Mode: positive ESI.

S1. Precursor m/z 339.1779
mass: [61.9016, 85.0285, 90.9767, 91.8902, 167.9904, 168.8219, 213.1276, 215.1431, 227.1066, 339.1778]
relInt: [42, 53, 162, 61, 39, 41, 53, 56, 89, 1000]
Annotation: Ion formula probably C16H28NaO6+. This ion alone may not settle the call. Elutes at 249 s.

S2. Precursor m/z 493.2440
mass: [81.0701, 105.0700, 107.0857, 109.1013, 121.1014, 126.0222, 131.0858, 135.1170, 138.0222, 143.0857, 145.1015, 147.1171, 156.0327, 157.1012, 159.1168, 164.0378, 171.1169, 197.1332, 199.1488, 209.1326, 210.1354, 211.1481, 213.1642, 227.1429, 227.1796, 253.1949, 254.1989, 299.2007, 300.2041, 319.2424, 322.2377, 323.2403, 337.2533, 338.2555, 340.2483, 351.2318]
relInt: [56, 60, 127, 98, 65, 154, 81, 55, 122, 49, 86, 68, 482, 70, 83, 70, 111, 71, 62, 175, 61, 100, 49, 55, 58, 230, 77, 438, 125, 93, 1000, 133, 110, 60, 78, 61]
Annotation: Ion formula probably C26H37O9+. Elutes at 213 s.

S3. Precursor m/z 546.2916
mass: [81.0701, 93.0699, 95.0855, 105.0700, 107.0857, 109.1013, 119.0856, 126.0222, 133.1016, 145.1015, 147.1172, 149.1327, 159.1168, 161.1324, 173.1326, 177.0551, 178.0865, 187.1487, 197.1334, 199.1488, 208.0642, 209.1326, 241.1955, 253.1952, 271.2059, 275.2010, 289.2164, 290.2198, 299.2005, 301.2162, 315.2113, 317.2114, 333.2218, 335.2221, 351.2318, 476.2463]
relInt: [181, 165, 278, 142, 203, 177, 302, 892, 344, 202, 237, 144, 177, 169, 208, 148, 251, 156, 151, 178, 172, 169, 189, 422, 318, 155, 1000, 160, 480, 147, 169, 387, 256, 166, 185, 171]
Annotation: Ion formula probably C26H44NO11+. (p = 0.80). Elutes at 191 s.
Assigned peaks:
  351.2318: C24H31O2+ (C2H13NO9 lost)
  335.2221: C20H31O4+
  333.2218: C24H29O+
  317.2114: C20H29O3+
  301.2162: C20H29O2+
  299.2005: C20H27O2+
  289.2164: C19H29O2+
  275.2010: C18H27O2+
  271.2059: C19H27O+
  253.1952: C19H25+
  241.1955: C18H25+
  209.1326: C16H17+
  199.1488: C15H19+
  197.1334: C15H17+
  187.1487: C14H19+
  178.0865: C10H12NO2+
  177.0551: C10H9O3+
  173.1326: C13H17+
  161.1324: C12H17+
  159.1168: C12H15+
  149.1327: C11H17+
  147.1172: C11H15+
  145.1015: C11H13+
  133.1016: C10H13+
  119.0856: C9H11+
  109.1013: C8H13+
  107.0857: C8H11+
  105.0700: C8H9+
  95.0855: C7H11+
  93.0699: C7H9+
  81.0701: C6H9+

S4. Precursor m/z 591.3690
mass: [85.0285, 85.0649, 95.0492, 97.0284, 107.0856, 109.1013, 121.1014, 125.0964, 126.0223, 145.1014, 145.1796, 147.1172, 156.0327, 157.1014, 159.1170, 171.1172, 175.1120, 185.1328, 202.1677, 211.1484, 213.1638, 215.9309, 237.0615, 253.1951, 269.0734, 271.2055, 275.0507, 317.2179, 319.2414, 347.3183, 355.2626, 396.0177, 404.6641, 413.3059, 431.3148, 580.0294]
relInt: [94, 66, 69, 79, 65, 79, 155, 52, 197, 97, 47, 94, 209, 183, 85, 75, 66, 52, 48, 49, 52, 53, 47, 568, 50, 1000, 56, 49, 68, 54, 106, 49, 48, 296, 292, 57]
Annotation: Ion formula probably C37H51O6+. (p = 0.86). Elutes at 212 s.
Assigned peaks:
  431.3148: C27H43O4+ (C10H8O2 lost)
  413.3059: C27H41O3+ (C10H10O3 lost)
  355.2626: C24H35O2+
  319.2414: C24H31+
  271.2055: C19H27O+
  253.1951: C19H25+
  213.1638: C16H21+
  211.1484: C16H19+
  185.1328: C14H17+
  175.1120: C12H15O+
  171.1172: C13H15+
  159.1170: C12H15+
  157.1014: C12H13+
  147.1172: C11H15+
  145.1014: C11H13+
  125.0964: C8H13O+
  121.1014: C9H13+
  109.1013: C8H13+
  107.0856: C8H11+
  97.0284: C5H5O2+
  95.0492: C6H7O+
  85.0649: C5H9O+
  85.0285: C4H5O2+

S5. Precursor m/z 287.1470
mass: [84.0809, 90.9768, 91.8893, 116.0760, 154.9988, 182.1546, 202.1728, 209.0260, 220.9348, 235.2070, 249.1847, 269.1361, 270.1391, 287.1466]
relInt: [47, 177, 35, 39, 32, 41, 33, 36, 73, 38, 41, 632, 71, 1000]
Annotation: Mass differences fit H2O to 269.1361. By mass alone: 84.0809 C5H10N+. Ranked ion formulas (unconfirmed): C18H23OS+ 0.15. Elutes at 177 s.

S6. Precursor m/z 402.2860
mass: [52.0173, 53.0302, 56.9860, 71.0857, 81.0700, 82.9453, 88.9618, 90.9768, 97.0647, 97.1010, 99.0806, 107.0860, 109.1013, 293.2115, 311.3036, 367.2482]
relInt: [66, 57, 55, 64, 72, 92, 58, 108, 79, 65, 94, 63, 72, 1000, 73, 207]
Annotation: Ion formula probably C21H40NO6+. (p = 0.59). Elutes at 290 s.
Assigned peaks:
  367.2482: C21H35O5+ (H2O + NH3 lost)
  293.2115: C18H29O3+ (C3H11NO3 lost)
  109.1013: C8H13+
  107.0860: C8H11+
  99.0806: C6H11O+
  97.1010: C7H13+
  97.0647: C6H9O+
  81.0700: C6H9+
  71.0857: C5H11+

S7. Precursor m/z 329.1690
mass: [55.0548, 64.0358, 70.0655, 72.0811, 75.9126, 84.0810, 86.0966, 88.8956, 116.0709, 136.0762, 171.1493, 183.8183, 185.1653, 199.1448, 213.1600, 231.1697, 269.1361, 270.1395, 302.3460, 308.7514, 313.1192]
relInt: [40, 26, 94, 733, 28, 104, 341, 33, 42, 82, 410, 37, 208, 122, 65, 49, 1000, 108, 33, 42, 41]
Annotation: By mass alone: 136.0762 C8H10NO+, 86.0966 C5H12N+, 84.0810 C5H10N+, 72.0811 C4H10N+, 70.0655 C4H8N+. Ranked ion formulas (unconfirmed): C19H25N2OS+ 0.11. Elutes at 146 s.

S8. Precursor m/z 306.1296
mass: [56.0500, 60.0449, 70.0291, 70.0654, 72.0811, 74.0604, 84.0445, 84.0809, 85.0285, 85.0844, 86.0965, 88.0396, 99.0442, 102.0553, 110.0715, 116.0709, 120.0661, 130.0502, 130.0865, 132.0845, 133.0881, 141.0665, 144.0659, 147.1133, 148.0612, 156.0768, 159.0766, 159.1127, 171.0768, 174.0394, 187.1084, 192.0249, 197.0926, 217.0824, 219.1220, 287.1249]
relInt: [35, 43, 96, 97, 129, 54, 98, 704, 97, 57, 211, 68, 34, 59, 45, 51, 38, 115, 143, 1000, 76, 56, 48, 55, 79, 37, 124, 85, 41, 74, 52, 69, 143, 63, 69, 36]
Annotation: Ion formula probably C11H20N3O7+. This ion alone may not settle the call. (p = 0.67). Elutes at 19 s.
Assigned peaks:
  217.0824: C8H13N2O5+ (C3H7NO2 lost)
  197.0926: C9H13N2O3+ (C2H7NO4 lost)
  192.0249: C4H6N3O6+ (C7H14O lost)
  187.1084: C8H15N2O3+ (C3H5NO4 lost)
  174.0394: C6H8NO5+ (C5H12N2O2 lost)
  171.0768: C7H11N2O3+ (C4H9NO4 lost)
  159.1127: C7H15N2O2+ (C4H5NO5 lost)
  159.0766: C6H11N2O3+ (C5H9NO4 lost)
  148.0612: C5H10NO4+ (C6H10N2O3 lost)
  147.1133: C6H15N2O2+ (C5H5NO5 lost)
  144.0659: C6H10NO3+ (C5H10N2O4 lost)
  141.0665: C6H9N2O2+ (C5H11NO5 lost)
  130.0865: C6H12NO2+ (C5H8N2O5 lost)
  130.0502: C5H8NO3+ (C6H12N2O4 lost)
  116.0709: C5H10NO2+ (C6H10N2O5 lost)
  110.0715: C5H8N3+ (C6H12O7 lost)
  102.0553: C4H8NO2+
  88.0396: C3H6NO2+
  86.0965: C5H12N+
  85.0285: C4H5O2+
  84.0809: C5H10N+
  84.0445: C4H6NO+
  74.0604: C3H8NO+
  72.0811: C4H10N+
  70.0654: C4H8N+
  70.0291: C3H4NO+
  60.0449: C2H6NO+

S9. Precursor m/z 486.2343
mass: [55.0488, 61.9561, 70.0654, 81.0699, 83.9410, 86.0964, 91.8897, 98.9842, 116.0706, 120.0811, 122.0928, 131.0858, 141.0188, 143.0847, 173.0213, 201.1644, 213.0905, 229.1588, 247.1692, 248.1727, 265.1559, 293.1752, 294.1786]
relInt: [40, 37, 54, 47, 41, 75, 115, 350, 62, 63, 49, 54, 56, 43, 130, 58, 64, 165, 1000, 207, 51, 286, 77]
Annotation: Ion formula probably C23H36NO10+. (p = 0.74). Elutes at 193 s.
Assigned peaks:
  293.1752: C17H25O4+ (C6H11NO6 lost)
  247.1692: C16H23O2+
  229.1588: C16H21O+
  213.0905: C14H13O2+
  201.1644: C15H21+
  141.0188: C6H5O4+
  131.0858: C10H11+
  81.0699: C6H9+

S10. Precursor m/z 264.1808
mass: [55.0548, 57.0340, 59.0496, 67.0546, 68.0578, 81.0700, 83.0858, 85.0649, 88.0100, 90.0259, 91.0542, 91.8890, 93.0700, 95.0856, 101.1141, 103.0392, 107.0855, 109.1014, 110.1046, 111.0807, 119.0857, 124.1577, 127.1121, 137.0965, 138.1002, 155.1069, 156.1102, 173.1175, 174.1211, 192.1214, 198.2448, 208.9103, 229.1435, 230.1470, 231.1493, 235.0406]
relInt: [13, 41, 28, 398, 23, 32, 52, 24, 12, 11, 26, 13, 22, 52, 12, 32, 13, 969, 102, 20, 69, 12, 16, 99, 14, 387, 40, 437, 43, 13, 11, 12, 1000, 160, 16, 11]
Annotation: Tentatively the lipid MG 9:1;O (C12H22O5, [M+NH4]+). (p = 0.56). Elutes at 177 s.
Assigned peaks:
  229.1435: C12H21O4+ (H2O + NH3 lost)
  173.1175: C9H17O3+ (C3H9NO2 lost)
  155.1069: C9H15O2+ (C3H11NO3 lost)
  137.0965: C9H13O+ (C3H13NO4 lost)
  119.0857: C9H11+ (C3H15NO5 lost)
  109.1014: C8H13+ (C4H13NO5 lost)
  95.0856: C7H11+ (C5H15NO5 lost)
  83.0858: C6H11+ (C6H15NO5 lost)
  67.0546: C5H7+ (C7H19NO5 lost)
  57.0340: C3H5O+

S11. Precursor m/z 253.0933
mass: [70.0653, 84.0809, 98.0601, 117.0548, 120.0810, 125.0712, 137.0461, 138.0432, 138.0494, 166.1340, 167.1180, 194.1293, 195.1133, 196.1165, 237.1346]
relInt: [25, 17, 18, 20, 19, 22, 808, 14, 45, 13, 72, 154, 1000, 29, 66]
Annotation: Composition C10H13N4O4+; not identified further. Some main peaks are unassigned, so the spectrum may be mixed. Elutes at 24 s.

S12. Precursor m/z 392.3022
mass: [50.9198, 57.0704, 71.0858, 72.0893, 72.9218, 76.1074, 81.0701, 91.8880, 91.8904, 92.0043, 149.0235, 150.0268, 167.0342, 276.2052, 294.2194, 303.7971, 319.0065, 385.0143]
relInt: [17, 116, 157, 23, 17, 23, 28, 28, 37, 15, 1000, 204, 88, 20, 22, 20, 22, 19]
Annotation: By mass alone: 71.0858 C5H11+, 57.0704 C4H9+. Elutes at 227 s.

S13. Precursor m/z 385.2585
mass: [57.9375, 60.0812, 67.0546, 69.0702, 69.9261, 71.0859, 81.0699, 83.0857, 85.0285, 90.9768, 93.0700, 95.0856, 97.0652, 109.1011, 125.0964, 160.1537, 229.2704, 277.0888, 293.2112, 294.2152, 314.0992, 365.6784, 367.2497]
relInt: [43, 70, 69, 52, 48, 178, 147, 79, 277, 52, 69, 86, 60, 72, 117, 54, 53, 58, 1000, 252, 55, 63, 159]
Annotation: Tentatively the lipid MG 18:3;O2 (C21H36O6, [M+H]+). (p = 0.56). Elutes at 291 s.
Assigned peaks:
  367.2497: C21H35O5+ (H2O lost)
  293.2112: C18H29O3+ (C3H8O3 lost)
  125.0964: C8H13O+
  109.1011: C8H13+
  97.0652: C6H9O+
  95.0856: C7H11+
  93.0700: C7H9+
  85.0285: C4H5O2+
  83.0857: C6H11+
  81.0699: C6H9+
  71.0859: C5H11+
  69.0702: C5H9+
  67.0546: C5H7+

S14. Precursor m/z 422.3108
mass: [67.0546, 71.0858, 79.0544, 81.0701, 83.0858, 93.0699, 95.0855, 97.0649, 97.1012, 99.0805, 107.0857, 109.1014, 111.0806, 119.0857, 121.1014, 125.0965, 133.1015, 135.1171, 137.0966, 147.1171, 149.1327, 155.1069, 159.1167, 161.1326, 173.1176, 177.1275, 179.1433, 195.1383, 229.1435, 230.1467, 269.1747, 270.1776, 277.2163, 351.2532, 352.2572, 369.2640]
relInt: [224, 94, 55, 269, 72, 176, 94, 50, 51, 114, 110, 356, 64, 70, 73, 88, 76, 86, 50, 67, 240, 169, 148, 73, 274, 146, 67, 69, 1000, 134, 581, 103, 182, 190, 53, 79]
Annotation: Likely the lipid MG 18:1;O3 (C21H40O7, [M+NH4]+). (p = 0.73). Elutes at 219 s.
Assigned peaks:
  369.2640: C21H37O5+ (2 H2O + NH3 lost)
  351.2532: C21H35O4+ (H9NO3 lost)
  277.2163: C18H29O2+ (C3H15NO5 lost)
  229.1435: C12H21O4+ (C9H23NO3 lost)
  195.1383: C12H19O2+
  179.1433: C12H19O+
  177.1275: C12H17O+
  173.1176: C9H17O3+
  161.1326: C12H17+
  159.1167: C12H15+
  155.1069: C9H15O2+
  149.1327: C11H17+
  147.1171: C11H15+
  137.0966: C9H13O+
  135.1171: C10H15+
  133.1015: C10H13+
  125.0965: C8H13O+
  121.1014: C9H13+
  119.0857: C9H11+
  111.0806: C7H11O+
  109.1014: C8H13+
  107.0857: C8H11+
  99.0805: C6H11O+
  97.1012: C7H13+
  97.0649: C6H9O+
  95.0855: C7H11+
  93.0699: C7H9+
  83.0858: C6H11+
  81.0701: C6H9+
  79.0544: C6H7+
  71.0858: C5H11+
  67.0546: C5H7+

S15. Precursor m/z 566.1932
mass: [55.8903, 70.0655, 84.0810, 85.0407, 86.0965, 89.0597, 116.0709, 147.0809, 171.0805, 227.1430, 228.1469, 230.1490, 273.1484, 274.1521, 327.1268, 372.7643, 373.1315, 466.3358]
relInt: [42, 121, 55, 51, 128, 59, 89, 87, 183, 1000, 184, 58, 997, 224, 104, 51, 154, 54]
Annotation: By mass alone: 116.0709 C5H10NO2+, 89.0597 C4H9O2+, 86.0965 C5H12N+, 84.0810 C5H10N+, 70.0655 C4H8N+. Ranked ion formulas (unconfirmed): C32H28N3O7+ 0.14. Elutes at 163 s.

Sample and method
Organism or sample type: Mus musculus
Mass spectrometer: Q Exactive
Study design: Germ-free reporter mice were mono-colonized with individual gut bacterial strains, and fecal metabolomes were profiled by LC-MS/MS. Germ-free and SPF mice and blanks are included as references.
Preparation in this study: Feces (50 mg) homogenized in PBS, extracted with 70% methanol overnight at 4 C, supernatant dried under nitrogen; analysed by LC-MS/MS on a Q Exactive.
Treatment: none (germ-free)
Genotype: germ-free
Material: feces
Project: Mono-Colonized GF Reporter Mice
